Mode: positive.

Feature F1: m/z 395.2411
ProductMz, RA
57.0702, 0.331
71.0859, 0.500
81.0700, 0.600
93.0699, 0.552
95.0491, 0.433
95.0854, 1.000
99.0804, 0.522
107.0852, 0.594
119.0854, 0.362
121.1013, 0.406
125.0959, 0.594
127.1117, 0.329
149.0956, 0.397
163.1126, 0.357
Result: Best ion formula, uncertain: C20H36NaO6+. Another ion of the same compound would help confirm this. Retention time: 6.0 min.
Peak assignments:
  149.0956: C10H13O+
  127.1117: C8H15O+
  125.0959: C8H13O+
  121.1013: C9H13+
  119.0854: C9H11+
  107.0852: C8H11+
  99.0804: C6H11O+
  95.0854: C7H11+
  95.0491: C6H7O+
  93.0699: C7H9+
  81.0700: C6H9+
  71.0859: C5H11+
  57.0702: C4H9+

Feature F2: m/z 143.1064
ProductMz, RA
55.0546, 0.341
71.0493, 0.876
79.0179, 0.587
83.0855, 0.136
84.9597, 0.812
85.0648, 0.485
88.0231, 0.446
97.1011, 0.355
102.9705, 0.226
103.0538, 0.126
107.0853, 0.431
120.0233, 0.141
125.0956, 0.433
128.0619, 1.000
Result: The ion is C8H15O2+. Retention time: 6.1 min.

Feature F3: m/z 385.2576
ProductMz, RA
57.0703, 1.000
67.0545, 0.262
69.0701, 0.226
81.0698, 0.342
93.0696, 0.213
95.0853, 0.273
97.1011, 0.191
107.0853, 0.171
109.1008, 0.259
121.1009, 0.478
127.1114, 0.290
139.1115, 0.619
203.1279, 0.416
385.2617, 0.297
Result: Best ion formula, uncertain: C21H37O6+. Retention time: 6.2 min.
Peak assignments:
  385.2617: C21H37O6+ precursor
  203.1279: C10H19O4+ loss of C11H18O2
  139.1115: C9H15O+
  127.1114: C8H15O+
  121.1009: C9H13+
  109.1008: C8H13+
  107.0853: C8H11+
  97.1011: C7H13+
  95.0853: C7H11+
  93.0696: C7H9+
  81.0698: C6H9+
  69.0701: C5H9+
  67.0545: C5H7+
  57.0703: C4H9+

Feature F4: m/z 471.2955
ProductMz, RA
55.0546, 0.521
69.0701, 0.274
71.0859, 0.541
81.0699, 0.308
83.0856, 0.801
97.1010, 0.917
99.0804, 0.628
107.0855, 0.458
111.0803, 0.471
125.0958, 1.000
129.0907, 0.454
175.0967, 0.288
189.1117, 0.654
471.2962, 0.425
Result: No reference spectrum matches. Formula candidates: C25H43O8+ (score 0.51, explains 100%). If C25H43O8+: assigned ions: 189.1117 C9H17O4+, 175.0967 C8H15O4+, 129.0907 C7H13O2+, 125.0958 C8H13O+, 111.0803 C7H11O+, 107.0855 C8H11+, 99.0804 C6H11O+, 97.1010 C7H13+, 83.0856 C6H11+, 81.0699 C6H9+, 71.0859 C5H11+, 69.0701 C5H9+, 55.0546 C4H7+. Retention time: 6.2 min.

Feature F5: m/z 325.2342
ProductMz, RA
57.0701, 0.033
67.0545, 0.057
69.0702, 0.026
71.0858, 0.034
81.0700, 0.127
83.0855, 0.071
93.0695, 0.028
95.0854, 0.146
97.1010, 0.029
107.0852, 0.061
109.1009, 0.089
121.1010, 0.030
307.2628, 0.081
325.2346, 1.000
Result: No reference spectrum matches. No formula scored well. Small ions: 121.1010 C9H13+, 109.1009 C8H13+, 107.0852 C8H11+, 97.1010 C7H13+, 95.0854 C7H11+, 93.0695 C7H9+, 83.0855 C6H11+, 81.0700 C6H9+, 71.0858 C5H11+, 69.0702 C5H9+, 67.0545 C5H7+, 57.0701 C4H9+. Retention time: 6.2 min.

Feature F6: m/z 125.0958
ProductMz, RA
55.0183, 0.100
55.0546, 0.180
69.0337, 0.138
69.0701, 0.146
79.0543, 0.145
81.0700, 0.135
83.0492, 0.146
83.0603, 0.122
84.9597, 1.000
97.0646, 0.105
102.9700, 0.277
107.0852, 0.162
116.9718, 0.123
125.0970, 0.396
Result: Ion C8H13O+, likely [M+H]+ of C8H12O; structure open. Retention time: 6.3 min.

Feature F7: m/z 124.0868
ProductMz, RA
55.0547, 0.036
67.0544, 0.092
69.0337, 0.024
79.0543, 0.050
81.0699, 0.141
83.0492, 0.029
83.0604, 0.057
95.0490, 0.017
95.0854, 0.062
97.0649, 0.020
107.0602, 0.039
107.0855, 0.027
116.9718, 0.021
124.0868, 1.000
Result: The ion is C6H10N3+. Retention time: 6.3 min.

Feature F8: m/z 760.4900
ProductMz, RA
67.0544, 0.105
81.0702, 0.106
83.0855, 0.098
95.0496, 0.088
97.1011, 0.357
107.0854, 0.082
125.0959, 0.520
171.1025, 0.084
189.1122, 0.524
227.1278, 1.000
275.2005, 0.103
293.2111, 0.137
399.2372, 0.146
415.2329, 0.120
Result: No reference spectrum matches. No formula scored well. Small ions: 125.0959 C8H13O+, 107.0854 C8H11+, 97.1011 C7H13+, 95.0496 C6H7O+, 83.0855 C6H11+, 81.0702 C6H9+, 67.0544 C5H7+. Retention time: 6.3 min.

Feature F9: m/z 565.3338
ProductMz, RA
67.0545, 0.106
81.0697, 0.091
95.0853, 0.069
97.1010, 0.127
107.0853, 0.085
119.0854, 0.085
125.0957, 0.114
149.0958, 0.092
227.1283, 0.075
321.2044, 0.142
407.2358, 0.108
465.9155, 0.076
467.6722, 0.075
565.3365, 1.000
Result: Best ion formula, uncertain: C34H46NO6+. What was isolated is the M+1 isotope of that ion. Retention time: 6.3 min.

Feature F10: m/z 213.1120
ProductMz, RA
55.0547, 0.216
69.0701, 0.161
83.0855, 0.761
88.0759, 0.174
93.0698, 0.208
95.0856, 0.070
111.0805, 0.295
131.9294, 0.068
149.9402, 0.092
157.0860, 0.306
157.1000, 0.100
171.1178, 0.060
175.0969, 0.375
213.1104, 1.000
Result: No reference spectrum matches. No formula scored well. Small ions: 157.0860 C8H13O3+, 111.0805 C7H11O+, 95.0856 C7H11+, 93.0698 C7H9+, 88.0759 C4H10NO+, 83.0855 C6H11+, 69.0701 C5H9+, 55.0547 C4H7+. Retention time: 6.3 min.

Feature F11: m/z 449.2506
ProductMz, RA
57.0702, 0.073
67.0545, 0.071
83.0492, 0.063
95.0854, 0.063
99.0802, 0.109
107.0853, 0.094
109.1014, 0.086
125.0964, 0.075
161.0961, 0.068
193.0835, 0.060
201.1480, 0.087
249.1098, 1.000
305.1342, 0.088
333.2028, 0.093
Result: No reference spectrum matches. Formula candidates: C23H38NaO7+ (score 0.19, explains 88%). Small ions: 125.0964 C8H13O+, 109.1014 C8H13+, 107.0853 C8H11+, 99.0802 C6H11O+, 95.0854 C7H11+, 83.0492 C5H7O+, 67.0545 C5H7+, 57.0702 C4H9+. Retention time: 6.4 min.

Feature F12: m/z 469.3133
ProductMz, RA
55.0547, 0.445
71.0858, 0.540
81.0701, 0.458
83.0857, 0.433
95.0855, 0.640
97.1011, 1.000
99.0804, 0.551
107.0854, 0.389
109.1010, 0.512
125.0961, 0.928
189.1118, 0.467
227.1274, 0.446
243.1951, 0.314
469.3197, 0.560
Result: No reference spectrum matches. Formula candidates: C26H45O7+ (score 0.30, explains 100%). Small ions: 125.0961 C8H13O+, 109.1010 C8H13+, 107.0854 C8H11+, 99.0804 C6H11O+, 97.1011 C7H13+, 95.0855 C7H11+, 83.0857 C6H11+, 81.0701 C6H9+, 71.0858 C5H11+, 55.0547 C4H7+. Retention time: 6.4 min.

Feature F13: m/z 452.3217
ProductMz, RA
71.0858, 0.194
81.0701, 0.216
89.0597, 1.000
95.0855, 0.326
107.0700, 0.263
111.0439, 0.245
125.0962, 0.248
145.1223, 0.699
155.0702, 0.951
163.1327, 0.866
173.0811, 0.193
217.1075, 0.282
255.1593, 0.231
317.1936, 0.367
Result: [M+NH4]+ of C22H42O8; best candidate, uncertain: Bis[2-(2-butoxyethoxy)ethyl] hexandioate, CCCCOCCOCCOC(=O)CCCCC(=O)OCCOCCOCCCC. Retention time: 6.4 min.
Peak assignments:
  217.1075: C10H17O5+
  173.0811: C8H13O4+
  163.1327: C8H19O3+
  155.0702: C8H11O3+
  145.1223: C8H17O2+
  125.0962: C8H13O+
  111.0439: C6H7O2+
  107.0700: C4H11O3+
  95.0855: C7H11+
  89.0597: C4H9O2+
  81.0701: C6H9+
  71.0858: C5H11+
Candidates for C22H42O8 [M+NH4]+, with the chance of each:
  Bis[2-(2-butoxyethoxy)ethyl] hexandioate, CCCCOCCOCCOC(=O)CCCCC(=O)OCCOCCOCCCC: 67%
  bis[2-(2-butoxyethoxy)ethyl] 2-propylpropanedioate, CCCCOCCOCCOC(=O)C(CCC)C(=O)OCCOCCOCCCC: 3%
  other: 30%

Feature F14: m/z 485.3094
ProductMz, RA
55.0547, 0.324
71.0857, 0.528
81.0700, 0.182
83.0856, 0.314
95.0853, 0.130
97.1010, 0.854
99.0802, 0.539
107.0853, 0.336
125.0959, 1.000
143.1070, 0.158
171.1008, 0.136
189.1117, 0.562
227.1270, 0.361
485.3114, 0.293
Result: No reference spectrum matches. Formula candidates: C26H45O8+ (score 0.77, explains 100%). If C26H45O8+: fragments: 227.1270 C12H19O4+, 189.1117 C9H17O4+, 171.1008 C9H15O3+, 143.1070 C8H15O2+, 125.0959 C8H13O+, 107.0853 C8H11+, 99.0802 C6H11O+, 97.1010 C7H13+, 95.0853 C7H11+, 83.0856 C6H11+, 81.0700 C6H9+, 71.0857 C5H11+, 55.0547 C4H7+. Retention time: 6.4 min.

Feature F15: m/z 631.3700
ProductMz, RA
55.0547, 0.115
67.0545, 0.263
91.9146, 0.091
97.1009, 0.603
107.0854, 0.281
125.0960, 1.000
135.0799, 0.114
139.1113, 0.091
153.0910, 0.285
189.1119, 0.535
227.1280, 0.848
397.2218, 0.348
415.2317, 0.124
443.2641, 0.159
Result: Ion C32H55O12+, likely [M+H]+ of C32H54O12; structure open. Retention time: 6.4 min.
Peak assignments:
  443.2641: C23H39O8+ loss of C9H16O4
  415.2317: C21H35O8+
  397.2218: C21H33O7+
  227.1280: C12H19O4+
  189.1119: C9H17O4+
  153.0910: C9H13O2+
  139.1113: C9H15O+
  135.0799: C9H11O+
  125.0960: C8H13O+
  107.0854: C8H11+
  97.1009: C7H13+
  67.0545: C5H7+
  55.0547: C4H7+

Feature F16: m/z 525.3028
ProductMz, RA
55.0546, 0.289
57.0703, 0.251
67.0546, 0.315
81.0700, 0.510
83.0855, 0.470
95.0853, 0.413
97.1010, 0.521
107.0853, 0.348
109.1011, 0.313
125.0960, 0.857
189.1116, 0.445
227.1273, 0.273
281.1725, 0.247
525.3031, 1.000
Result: Best ion formula, uncertain: C26H46NaO9+. Another ion of the same compound would help confirm this. Retention time: 6.5 min.
Peak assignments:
  525.3031: C26H46NaO9+ precursor
  281.1725: C14H26NaO4+
  227.1273: C12H19O4+
  189.1116: C9H17O4+
  125.0960: C8H13O+
  109.1011: C8H13+
  107.0853: C8H11+
  97.1010: C7H13+
  95.0853: C7H11+
  83.0855: C6H11+
  81.0700: C6H9+
  67.0546: C5H7+
  57.0703: C4H9+
  55.0546: C4H7+

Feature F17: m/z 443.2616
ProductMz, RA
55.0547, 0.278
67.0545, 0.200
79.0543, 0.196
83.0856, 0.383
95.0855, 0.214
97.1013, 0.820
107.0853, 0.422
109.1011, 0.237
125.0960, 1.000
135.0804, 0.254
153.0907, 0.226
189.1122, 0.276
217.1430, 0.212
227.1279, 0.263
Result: Best ion formula, uncertain: C23H39O8+. Retention time: 6.5 min.
Peak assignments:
  227.1279: C12H19O4+
  217.1430: C11H21O4+
  189.1122: C9H17O4+
  153.0907: C9H13O2+
  135.0804: C9H11O+
  125.0960: C8H13O+
  109.1011: C8H13+
  107.0853: C8H11+
  97.1013: C7H13+
  95.0855: C7H11+
  83.0856: C6H11+
  79.0543: C6H7+
  67.0545: C5H7+
  55.0547: C4H7+

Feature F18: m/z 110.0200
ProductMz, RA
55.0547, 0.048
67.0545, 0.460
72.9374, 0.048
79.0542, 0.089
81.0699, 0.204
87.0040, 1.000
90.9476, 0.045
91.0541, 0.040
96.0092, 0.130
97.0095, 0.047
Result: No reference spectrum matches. No formula scored well. Retention time: 6.5 min.

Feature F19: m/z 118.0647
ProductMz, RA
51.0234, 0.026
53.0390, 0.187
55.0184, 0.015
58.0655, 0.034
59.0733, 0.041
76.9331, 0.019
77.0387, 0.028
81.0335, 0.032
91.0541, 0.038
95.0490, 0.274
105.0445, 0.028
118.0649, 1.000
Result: The ion is C8H8N+. Retention time: 6.5 min.

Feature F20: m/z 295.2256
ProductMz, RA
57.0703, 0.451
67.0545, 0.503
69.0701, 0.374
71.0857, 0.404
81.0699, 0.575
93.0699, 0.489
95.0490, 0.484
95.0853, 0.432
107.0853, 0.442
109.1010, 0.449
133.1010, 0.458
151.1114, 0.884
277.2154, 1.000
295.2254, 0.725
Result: Tentatively the lipid FA 18:3;O (C18H30O3, [M+H]+). Retention time: 6.6 min.
Peak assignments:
  295.2254: C18H31O3+ precursor
  277.2154: C18H29O2+ loss of H2O
  151.1114: C10H15O+ loss of C8H16O2
  133.1010: C10H13+ loss of C8H18O3
  109.1010: C8H13+ loss of C10H18O3
  107.0853: C8H11+ loss of C10H20O3
  95.0853: C7H11+
  95.0490: C6H7O+
  93.0699: C7H9+
  81.0699: C6H9+
  71.0857: C5H11+
  69.0701: C5H9+
  67.0545: C5H7+
  57.0703: C4H9+

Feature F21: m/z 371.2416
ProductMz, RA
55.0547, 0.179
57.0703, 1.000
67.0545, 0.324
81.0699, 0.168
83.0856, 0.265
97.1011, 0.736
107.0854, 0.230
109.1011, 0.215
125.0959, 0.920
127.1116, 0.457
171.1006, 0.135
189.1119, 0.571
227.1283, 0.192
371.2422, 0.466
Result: Best ion formula, uncertain: C20H35O6+. Retention time: 6.6 min.
Peak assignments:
  371.2422: C20H35O6+ precursor
  227.1283: C12H19O4+ loss of C8H16O2
  189.1119: C9H17O4+ loss of C11H18O2
  171.1006: C9H15O3+
  127.1116: C8H15O+
  125.0959: C8H13O+
  109.1011: C8H13+
  107.0854: C8H11+
  97.1011: C7H13+
  83.0856: C6H11+
  81.0699: C6H9+
  67.0545: C5H7+
  57.0703: C4H9+
  55.0547: C4H7+

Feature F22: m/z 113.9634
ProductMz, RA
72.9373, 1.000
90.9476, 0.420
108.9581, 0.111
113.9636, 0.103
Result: Reads as iron adduct ion (FeC2H4NO+). Retention time: 6.6 min.

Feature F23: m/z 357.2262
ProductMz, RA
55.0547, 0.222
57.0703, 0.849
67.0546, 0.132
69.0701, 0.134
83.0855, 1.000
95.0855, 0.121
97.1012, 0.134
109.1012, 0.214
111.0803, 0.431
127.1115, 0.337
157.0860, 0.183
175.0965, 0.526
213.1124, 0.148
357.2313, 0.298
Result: Best ion formula, uncertain: C19H33O6+. Retention time: 6.6 min.
Peak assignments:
  213.1124: C11H17O4+ loss of C8H16O2
  175.0965: C8H15O4+ loss of C11H18O2
  157.0860: C8H13O3+
  127.1115: C8H15O+
  111.0803: C7H11O+
  109.1012: C8H13+
  97.1012: C7H13+
  95.0855: C7H11+
  83.0855: C6H11+
  69.0701: C5H9+
  67.0546: C5H7+
  57.0703: C4H9+
  55.0547: C4H7+

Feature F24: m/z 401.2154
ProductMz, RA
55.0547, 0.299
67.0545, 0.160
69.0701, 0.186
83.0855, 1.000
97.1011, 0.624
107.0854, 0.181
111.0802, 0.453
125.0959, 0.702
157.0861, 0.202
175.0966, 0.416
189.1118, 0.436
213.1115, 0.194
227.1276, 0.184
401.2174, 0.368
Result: Best ion formula, uncertain: C20H33O8+. Retention time: 6.6 min.
Peak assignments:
  401.2174: C20H33O8+ precursor
  227.1276: C12H19O4+ loss of C8H14O4
  213.1115: C11H17O4+ loss of C9H16O4
  189.1118: C9H17O4+
  175.0966: C8H15O4+
  157.0861: C8H13O3+
  125.0959: C8H13O+
  111.0802: C7H11O+
  107.0854: C8H11+
  97.1011: C7H13+
  83.0855: C6H11+
  69.0701: C5H9+
  67.0545: C5H7+
  55.0547: C4H7+

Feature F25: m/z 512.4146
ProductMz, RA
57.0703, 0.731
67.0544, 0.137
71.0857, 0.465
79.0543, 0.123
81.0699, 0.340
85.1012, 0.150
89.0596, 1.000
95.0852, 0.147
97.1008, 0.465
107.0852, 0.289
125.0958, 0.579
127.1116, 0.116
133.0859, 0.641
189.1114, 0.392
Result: Ion C26H58NO8+, likely [M+NH4]+ of C26H54O8; structure open. Likely class: Organooxygen compounds. A better scan would help confirm this. Retention time: 6.7 min.
Peak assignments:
  189.1114: C9H17O4+
  133.0859: C6H13O3+
  127.1116: C8H15O+
  125.0958: C8H13O+
  107.0852: C8H11+
  97.1008: C7H13+
  95.0852: C7H11+
  89.0596: C4H9O2+
  85.1012: C6H13+
  81.0699: C6H9+
  79.0543: C6H7+
  71.0857: C5H11+
  67.0544: C5H7+
  57.0703: C4H9+
Candidates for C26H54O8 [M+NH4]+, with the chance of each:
  Dodecylheptaglycol, CCCCCCCCCCCCOCCOCCOCCOCCOCCOCCOCCO: 43%
  other: 57%

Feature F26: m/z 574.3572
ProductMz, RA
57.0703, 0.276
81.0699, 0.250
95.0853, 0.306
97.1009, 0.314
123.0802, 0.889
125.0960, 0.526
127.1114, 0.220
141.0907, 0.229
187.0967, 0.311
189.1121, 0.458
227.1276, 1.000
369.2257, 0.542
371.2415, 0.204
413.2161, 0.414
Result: Best ion formula, uncertain: C29H52NO10+. Retention time: 6.7 min.
Peak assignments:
  413.2161: C21H33O8+ loss of C8H19NO2
  371.2415: C20H35O6+
  369.2257: C20H33O6+
  227.1276: C12H19O4+
  189.1121: C9H17O4+
  187.0967: C9H15O4+
  141.0907: C8H13O2+
  127.1114: C8H15O+
  125.0960: C8H13O+
  123.0802: C8H11O+
  97.1009: C7H13+
  95.0853: C7H11+
  81.0699: C6H9+
  57.0703: C4H9+

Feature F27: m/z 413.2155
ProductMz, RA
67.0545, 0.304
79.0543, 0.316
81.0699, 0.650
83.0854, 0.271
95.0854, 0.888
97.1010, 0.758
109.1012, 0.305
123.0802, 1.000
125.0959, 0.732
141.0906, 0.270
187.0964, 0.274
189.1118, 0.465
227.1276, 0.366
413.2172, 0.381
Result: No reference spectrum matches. Formula candidates: C21H33O8+ (score 0.75, explains 100%). Top candidate: [M+H]+ of C21H32O8. If C21H33O8+: main product ions: 227.1276 C12H19O4+, 189.1118 C9H17O4+, 187.0964 C9H15O4+, 141.0906 C8H13O2+, 125.0959 C8H13O+, 123.0802 C8H11O+, 109.1012 C8H13+, 97.1010 C7H13+, 95.0854 C7H11+, 83.0854 C6H11+, 81.0699 C6H9+, 79.0543 C6H7+, 67.0545 C5H7+. Retention time: 6.7 min.

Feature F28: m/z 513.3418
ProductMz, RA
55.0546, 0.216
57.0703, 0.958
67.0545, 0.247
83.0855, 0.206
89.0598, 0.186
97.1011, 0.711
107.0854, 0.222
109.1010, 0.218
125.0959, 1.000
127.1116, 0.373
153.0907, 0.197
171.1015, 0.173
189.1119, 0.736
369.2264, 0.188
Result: Best ion formula, uncertain: C28H49O8+. Another ion of the same compound would help confirm this. Retention time: 6.8 min.
Peak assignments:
  369.2264: C20H33O6+ loss of C8H16O2
  189.1119: C9H17O4+
  171.1015: C9H15O3+
  153.0907: C9H13O2+
  127.1116: C8H15O+
  125.0959: C8H13O+
  109.1010: C8H13+
  107.0854: C8H11+
  97.1011: C7H13+
  83.0855: C6H11+
  67.0545: C5H7+
  57.0703: C4H9+
  55.0546: C4H7+

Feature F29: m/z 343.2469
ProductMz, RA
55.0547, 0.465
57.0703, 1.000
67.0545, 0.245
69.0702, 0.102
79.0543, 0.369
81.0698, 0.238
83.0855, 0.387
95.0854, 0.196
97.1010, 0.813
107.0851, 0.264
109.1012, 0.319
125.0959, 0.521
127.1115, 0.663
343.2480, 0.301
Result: Best ion formula, uncertain: C19H35O5+. Retention time: 6.8 min.
Peak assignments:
  343.2480: C19H35O5+ precursor
  127.1115: C8H15O+
  125.0959: C8H13O+
  109.1012: C8H13+
  107.0851: C8H11+
  97.1010: C7H13+
  95.0854: C7H11+
  83.0855: C6H11+
  81.0698: C6H9+
  79.0543: C6H7+
  69.0702: C5H9+
  67.0545: C5H7+
  57.0703: C4H9+
  55.0547: C4H7+

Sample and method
Sample origin: Homo sapiens
Instrument: Q Exactive
Study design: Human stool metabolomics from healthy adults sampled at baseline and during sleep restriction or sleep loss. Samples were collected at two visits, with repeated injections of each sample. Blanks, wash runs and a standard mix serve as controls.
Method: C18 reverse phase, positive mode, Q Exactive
Time: visit 1
Treatment: sleep restriction/sleep loss
Material: stool
Extract: ethanol-water (9:1)
Project: ONR Primary - Stool
Keywords: metabolomics, GNPS, Humans, Sleep
